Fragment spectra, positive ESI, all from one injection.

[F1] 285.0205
strong (>30%): 156.011 [C6H6NO2S+ (piece *S(=O)(=O)c1ccc(N)cc1)] 285.021 [precursor]
medium (5-30%): 92.049 [C6H6N+ (piece *c1ccc(N)cc1)] 108.045 251.161
weak (<5%): 86.095 109.050 113.059 120.081 123.082 123.113 133.099 157.011 159.021 159.125 193.120 209.116 215.073 223.169 252.166 265.125 269.171
ID: [M+H]+ of C10H9ClN4O2S, probably Sulfachloropyridazine, Nc1ccc(S(=O)(=O)Nc2ccc(Cl)nn2)cc1. Likely class: Benzene and substituted derivatives. Confidence 0.86. tR 2.5 min.
Chance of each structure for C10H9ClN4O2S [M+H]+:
- Sulfachloropyridazine, Nc1ccc(S(=O)(=O)Nc2ccc(Cl)nn2)cc1: 86%
- Sulfaclozine, Nc1ccc(S(=O)(=O)Nc2cncc(Cl)n2)cc1: 4%
- none of these: 10%

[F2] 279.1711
strong (>30%): 120.081 [C8H10N+]
medium (5-30%): 86.096 [C5H12N+] 166.087 279.171 [precursor]
weak (<5%): 84.082 87.098 97.992 103.054 107.051 118.062 120.051 121.086 126.062 137.061 149.051 182.080 189.086 194.981 199.018 214.808 228.063 248.913
ID: Tentatively H-Phe-Leu-OH, CC(C)CC(NC(=O)C(N)Cc1ccccc1)C(=O)O or a related isomer (C15H22N2O3, [M+H]+). Likely class: Carboxylic acids and derivatives. Confidence 0.58. tR 2.5 min.

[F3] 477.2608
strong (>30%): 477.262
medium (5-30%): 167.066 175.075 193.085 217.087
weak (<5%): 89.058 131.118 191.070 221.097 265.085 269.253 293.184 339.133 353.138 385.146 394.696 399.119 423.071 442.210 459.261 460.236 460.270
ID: Fragments with one fitting formula: 131.118 C6H15N2O+, 89.058 C4H9O2+. Commonly read as 89.058 (polyethylene glycol unit), though other structures fit. No confident formula. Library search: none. tR 2.5 min.

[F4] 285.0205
strong (>30%): 156.011 [C6H6NO2S+] 285.022 [precursor]
medium (5-30%): 92.048 [C6H6N+] 93.071 108.045 [C6H6NO+] 111.085 124.069 131.089 135.116 141.093 149.137 157.013 163.109 203.112 207.070 235.063 252.171 261.145 267.148 270.246 283.165
weak (<5%): 127.073
ID: [M+H]+ of C10H9ClN4O2S; best candidate, uncertain: Sulfachloropyridazine, Nc1ccc(S(=O)(=O)Nc2ccc(Cl)nn2)cc1. Likely class: Benzene and substituted derivatives. Confidence 0.56. tR 2.5 min.
Chance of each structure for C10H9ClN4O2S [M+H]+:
- Sulfachloropyridazine, Nc1ccc(S(=O)(=O)Nc2ccc(Cl)nn2)cc1: 56%
- Sulfaclozine, Nc1ccc(S(=O)(=O)Nc2cncc(Cl)n2)cc1: 37%
- sulfachlorpyrazine, Nc1ccc(S(=O)(=O)Nc2cnc(Cl)cn2)cc1: 3%
- none of these: 4%

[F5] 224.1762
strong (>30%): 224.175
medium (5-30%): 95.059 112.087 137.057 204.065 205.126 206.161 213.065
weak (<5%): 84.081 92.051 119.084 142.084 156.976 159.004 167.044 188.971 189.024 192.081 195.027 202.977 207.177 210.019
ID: Tentatively N-[2-(1H-imidazol-5-yl)ethyl]heptanamide, CCCCCCC(=O)NCCc1cnc[nH]1 or a related isomer (C12H21N3O, [M+H]+). tR 2.5 min.

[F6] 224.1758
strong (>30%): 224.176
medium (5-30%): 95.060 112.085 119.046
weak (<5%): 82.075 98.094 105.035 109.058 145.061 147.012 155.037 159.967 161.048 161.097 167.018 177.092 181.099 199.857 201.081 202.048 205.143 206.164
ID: Tentatively N-[2-(1H-imidazol-5-yl)ethyl]heptanamide, CCCCCCC(=O)NCCc1cnc[nH]1 or a related isomer (C12H21N3O, [M+H]+). tR 2.6 min.

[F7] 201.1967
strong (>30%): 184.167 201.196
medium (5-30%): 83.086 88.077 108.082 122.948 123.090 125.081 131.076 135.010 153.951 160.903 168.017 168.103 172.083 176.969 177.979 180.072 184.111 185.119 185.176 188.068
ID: Best ion formula, uncertain: C11H25N2O+. tR 2.6 min.

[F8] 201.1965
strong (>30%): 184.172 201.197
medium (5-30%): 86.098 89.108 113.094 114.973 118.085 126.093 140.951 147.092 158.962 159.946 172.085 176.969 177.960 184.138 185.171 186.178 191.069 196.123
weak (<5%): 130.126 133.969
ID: Fragments with one fitting formula: 89.108 C4H13N2+. No confident formula. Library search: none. tR 2.6 min.

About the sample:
Source: Homo sapiens
Acquired on: impact
This injection: time: day 24; extract: ethanol-water (9:1); method: C18 reverse phase, ESI positive, Maxis Impact HD; material: feces; clinical group: healthy
Title: Malawi Legume Study
Repository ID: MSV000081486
